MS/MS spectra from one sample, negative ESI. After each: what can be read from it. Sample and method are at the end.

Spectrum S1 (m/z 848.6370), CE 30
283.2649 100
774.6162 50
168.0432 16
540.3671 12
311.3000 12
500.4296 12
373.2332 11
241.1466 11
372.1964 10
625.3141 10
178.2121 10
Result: Probably PC 37:0, C45H90NO8P, as [M+HCOO]-. (p = 0.79). RT 1017 s.
Peak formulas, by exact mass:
- 168.0432: C4H11NO4P-
- 241.1466: C16H19NO-•
- 283.2649: C18H35O2-
- 540.3671: C26H55NO8P-

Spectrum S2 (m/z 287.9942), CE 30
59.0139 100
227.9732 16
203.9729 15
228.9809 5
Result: Neutral losses: C2H4O2 to 227.9732. Formula: undetermined. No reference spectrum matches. RT 1017 s.

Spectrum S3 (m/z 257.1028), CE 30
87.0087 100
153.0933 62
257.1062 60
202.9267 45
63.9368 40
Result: Ion formula probably C12H17O6-. The spectrum may be mixed. RT 1017 s.

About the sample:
Instrument: Thermo Orbitrap ID-X Tribrid
Preparation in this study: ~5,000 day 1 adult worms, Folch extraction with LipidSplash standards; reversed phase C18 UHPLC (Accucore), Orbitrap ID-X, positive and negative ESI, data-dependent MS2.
Run type: pooled QC
Method: negative mode lipidomics, C18
Sample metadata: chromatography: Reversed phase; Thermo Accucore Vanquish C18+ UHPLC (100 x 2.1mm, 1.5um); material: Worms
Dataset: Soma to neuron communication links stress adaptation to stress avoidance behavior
